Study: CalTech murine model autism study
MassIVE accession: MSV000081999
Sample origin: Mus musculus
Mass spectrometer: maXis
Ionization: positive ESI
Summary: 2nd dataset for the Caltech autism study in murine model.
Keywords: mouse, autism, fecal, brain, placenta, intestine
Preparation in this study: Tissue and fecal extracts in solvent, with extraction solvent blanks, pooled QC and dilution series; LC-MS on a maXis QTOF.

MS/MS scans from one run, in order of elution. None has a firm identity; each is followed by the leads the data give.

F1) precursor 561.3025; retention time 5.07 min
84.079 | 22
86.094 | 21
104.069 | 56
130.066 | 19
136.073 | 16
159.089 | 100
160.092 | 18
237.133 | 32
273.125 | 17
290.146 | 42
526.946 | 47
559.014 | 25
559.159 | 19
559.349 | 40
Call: Small ions: 104.069 C4H10NO2+, 84.079 C5H10N+. Often a marker: 84.079 (lysine or pipecolate immonium); isomers are possible.

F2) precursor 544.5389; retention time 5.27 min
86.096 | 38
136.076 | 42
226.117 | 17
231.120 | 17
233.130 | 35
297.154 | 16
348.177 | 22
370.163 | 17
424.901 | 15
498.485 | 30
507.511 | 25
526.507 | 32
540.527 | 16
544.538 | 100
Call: Small ions: 136.076 C8H10NO+, 86.096 C5H12N+. Often a marker: 136.076 (tyrosine immonium), 86.096 (leucine or isoleucine immonium); isomers are possible.

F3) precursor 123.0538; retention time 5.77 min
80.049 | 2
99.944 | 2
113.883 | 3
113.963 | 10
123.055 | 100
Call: Ion C6H7N2O+, likely [M+H]+ of C6H6N2O; structure open.

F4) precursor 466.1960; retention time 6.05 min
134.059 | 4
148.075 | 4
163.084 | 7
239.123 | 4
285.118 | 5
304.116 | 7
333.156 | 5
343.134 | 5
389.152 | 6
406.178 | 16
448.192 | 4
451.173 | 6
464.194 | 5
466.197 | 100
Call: Unassigned.

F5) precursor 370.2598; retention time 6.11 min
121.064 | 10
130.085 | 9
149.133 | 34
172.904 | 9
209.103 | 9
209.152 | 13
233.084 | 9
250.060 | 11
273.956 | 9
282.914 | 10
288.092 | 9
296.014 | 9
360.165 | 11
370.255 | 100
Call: Ion formula probably C20H36NO5+. A better scan would help confirm this.

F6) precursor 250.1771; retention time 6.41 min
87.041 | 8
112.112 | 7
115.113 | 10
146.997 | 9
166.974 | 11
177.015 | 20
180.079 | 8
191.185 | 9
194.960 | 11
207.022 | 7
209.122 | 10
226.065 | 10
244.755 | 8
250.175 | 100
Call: The ion is C13H25NNaO2+. Another ion of the same compound would help confirm this.

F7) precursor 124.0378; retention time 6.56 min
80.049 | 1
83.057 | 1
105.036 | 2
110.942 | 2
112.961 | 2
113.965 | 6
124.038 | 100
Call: Losses from the precursor: CO2 to 80.049. Small ions: 80.049 C5H6N+.

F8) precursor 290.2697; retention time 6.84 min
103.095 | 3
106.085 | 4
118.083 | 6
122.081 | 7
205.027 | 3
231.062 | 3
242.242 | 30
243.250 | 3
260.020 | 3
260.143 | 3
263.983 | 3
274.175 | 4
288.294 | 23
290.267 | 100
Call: Ion formula probably C16H36NO3+. A better scan would help confirm this.

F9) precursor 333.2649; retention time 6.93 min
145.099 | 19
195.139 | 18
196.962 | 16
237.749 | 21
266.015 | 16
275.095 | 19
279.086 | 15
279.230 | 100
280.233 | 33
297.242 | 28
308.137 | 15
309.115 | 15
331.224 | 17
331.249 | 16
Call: Losses from the precursor: 2 H2O to 297.242, 3 H2O to 279.230.

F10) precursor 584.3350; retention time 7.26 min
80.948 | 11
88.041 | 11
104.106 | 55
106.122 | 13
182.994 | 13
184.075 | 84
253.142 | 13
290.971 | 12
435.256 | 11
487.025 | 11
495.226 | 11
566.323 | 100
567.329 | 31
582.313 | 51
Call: Ion C30H51NO8P+, likely [M+H]+ of C30H50NO8P; structure open. Likely class: Glycerophospholipids. A better scan would help confirm this. Estimated probability 0.84.
Annotated peaks: m/z 566.323 C30H49NO7P+ | m/z 253.142 C14H21O4+ | m/z 184.075 C12H10NO+ | m/z 104.106 C5H14NO+

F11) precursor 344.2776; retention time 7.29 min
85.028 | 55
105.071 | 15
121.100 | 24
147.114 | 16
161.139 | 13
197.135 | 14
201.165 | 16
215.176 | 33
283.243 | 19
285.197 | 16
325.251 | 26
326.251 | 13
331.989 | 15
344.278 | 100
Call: Ion formula probably C19H38NO4+. A better scan would help confirm this.

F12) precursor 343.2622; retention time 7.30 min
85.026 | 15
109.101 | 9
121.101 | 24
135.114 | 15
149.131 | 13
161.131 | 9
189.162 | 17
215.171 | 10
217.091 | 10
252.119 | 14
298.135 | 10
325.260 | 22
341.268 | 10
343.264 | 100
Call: Small ions: 149.131 C11H17+, 121.101 C9H13+, 109.101 C8H13+.

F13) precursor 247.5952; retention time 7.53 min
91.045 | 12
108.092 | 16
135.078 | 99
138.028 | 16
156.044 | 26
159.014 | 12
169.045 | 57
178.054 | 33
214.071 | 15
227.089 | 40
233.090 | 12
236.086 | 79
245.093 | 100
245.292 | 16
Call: Unassigned.

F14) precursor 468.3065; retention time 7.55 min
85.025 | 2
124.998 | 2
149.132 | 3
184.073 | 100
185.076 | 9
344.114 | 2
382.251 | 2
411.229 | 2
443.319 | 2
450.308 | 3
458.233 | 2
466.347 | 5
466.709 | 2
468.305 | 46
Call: The ion is C22H47NO7P+. Likely class: Glycerophospholipids. A better scan would help confirm this. Estimated probability 0.96.
Annotated peaks: m/z 468.305 precursor | m/z 184.073 C5H15NO4P+

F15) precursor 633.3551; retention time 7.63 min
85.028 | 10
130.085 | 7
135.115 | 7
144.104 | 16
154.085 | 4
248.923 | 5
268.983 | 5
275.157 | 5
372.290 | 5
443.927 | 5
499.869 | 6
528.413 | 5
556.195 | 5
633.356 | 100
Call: Small ions: 135.115 C10H15+, 85.028 C4H5O2+.

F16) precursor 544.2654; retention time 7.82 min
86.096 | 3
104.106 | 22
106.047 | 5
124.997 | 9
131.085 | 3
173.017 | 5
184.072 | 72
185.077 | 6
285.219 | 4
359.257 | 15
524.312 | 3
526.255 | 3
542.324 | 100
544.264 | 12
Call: Ion formula probably C26H43NO9P+. Likely class: Glycerophospholipids. Estimated probability 0.78.
Annotated peaks: m/z 544.264 precursor | m/z 359.257 C23H35O3+ | m/z 285.219 C20H29O+ | m/z 184.072 C5H15NO4P+ | m/z 104.106 C5H14NO+

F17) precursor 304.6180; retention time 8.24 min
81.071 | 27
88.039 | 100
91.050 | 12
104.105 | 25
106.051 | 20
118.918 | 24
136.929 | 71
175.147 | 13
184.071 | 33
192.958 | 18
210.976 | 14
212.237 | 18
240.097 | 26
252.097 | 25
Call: Small ions: 104.105 C5H14NO+, 88.039 C3H6NO2+. Often a marker: 104.105 (choline); isomers are possible.

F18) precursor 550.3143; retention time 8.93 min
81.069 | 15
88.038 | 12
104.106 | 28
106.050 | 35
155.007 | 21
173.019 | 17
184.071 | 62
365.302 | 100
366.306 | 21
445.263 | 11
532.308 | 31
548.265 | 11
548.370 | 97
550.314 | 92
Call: A weak lead: LPS 20:2, C26H48NO9P, [M+H]+. Estimated probability 0.58.
Annotated peaks: m/z 550.314 precursor | m/z 365.302 C23H41O3+ | m/z 184.071 C5H15NO4P+ | m/z 173.019 C3H10O6P+ | m/z 106.050 C3H8NO3+ | m/z 104.106 C5H14NO+ | m/z 88.038 C3H6NO2+ | m/z 81.069 C6H9+

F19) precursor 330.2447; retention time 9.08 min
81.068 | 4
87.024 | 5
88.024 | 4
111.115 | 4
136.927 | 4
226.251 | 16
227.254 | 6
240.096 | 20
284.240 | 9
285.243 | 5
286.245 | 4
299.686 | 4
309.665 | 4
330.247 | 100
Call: Losses from the precursor: CH2O2 to 284.240.

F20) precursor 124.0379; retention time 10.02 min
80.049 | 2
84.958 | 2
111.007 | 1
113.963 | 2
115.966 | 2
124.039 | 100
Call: Ion formula probably C6H6NO2+. A better scan would help confirm this.

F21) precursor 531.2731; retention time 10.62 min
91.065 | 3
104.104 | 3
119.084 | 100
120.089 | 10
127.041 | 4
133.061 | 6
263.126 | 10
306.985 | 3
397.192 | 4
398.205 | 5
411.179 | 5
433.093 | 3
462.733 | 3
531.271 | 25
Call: Ion formula probably C33H39O6+. Another ion of the same compound would help confirm this. Estimated probability 0.87.
Annotated peaks: m/z 531.271 precursor | m/z 411.179 C24H27O6+ | m/z 263.126 C15H19O4+ | m/z 119.084 C9H11+

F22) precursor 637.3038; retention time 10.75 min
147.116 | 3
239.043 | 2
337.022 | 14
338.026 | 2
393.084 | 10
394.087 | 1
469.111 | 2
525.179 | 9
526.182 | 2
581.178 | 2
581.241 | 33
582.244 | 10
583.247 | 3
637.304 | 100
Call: Ion formula probably C33H51O8P2+. Estimated probability 0.58.
Annotated peaks: m/z 637.304 precursor | m/z 581.241 C29H43O8P2+ | m/z 525.179 C25H35O8P2+ | m/z 469.111 C21H27O8P2+ | m/z 393.084 C15H23O8P2+ | m/z 239.043 C4H17O7P2+ | m/z 147.116 C11H15+
Ranked candidates for C33H50O8P2 [M+H]+: CC(C)(C)c1ccc(OP2(=O)OCC3(CO2)COP(=O)(Oc2ccc(C(C)(C)C)cc2C(C)(C)C)OC3)c(C(C)(C)C)c1 29% | not listed 71%

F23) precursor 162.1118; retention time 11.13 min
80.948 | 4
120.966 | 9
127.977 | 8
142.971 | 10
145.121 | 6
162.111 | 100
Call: Ion formula probably C7H16NO3+.

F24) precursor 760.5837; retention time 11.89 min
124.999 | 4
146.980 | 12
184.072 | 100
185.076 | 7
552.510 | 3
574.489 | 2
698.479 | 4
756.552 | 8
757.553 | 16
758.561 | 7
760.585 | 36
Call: Ion C42H83NO8P+, likely [M+H]+ of C42H82NO8P; structure open. Estimated probability 0.93.
Annotated peaks: m/z 760.585 precursor | m/z 184.072 C5H15NO4P+ | m/z 124.999 C2H6O4P+

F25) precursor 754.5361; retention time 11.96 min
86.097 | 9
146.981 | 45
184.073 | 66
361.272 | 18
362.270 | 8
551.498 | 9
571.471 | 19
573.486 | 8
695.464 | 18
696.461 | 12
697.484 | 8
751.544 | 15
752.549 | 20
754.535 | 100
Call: Probably PC 34:4, C42H77NO8P, as [M]+. Estimated probability 0.75.
Annotated peaks: m/z 754.535 precursor | m/z 695.464 C39H68O8P+ | m/z 573.486 C37H65O4+ | m/z 571.471 C37H63O4+ | m/z 551.498 C35H67O4+ | m/z 361.272 C23H37O3+ | m/z 184.073 C5H15NO4P+ | m/z 86.097 C5H12N+

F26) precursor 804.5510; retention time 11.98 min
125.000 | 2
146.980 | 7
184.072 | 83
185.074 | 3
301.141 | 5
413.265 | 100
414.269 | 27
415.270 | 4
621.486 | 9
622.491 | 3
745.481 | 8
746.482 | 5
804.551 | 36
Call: Ion C46H79NO8P+, likely [M+H]+ of C46H78NO8P; structure open. A better scan would help confirm this. Estimated probability 0.73.
Annotated peaks: m/z 804.551 precursor | m/z 745.481 C43H70O8P+ | m/z 301.141 C18H21O4+ | m/z 184.072 C5H15NO4P+

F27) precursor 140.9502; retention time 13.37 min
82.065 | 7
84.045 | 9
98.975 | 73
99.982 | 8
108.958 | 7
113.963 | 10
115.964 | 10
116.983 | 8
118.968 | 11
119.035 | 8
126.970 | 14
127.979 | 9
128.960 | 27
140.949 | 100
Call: Unassigned.

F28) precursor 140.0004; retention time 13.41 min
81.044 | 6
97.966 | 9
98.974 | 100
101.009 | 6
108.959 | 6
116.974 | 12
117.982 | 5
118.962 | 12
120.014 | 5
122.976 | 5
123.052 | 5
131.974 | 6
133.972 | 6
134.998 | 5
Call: Reads as inorganic or metal-containing ion. A better scan would help confirm this. Estimated probability 0.71.

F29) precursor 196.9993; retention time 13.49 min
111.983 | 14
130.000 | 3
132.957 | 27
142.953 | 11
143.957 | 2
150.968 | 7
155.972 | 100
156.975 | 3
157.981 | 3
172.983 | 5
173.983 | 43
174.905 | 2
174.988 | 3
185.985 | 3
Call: Reads as inorganic or metal-containing ion. Estimated probability 0.80.
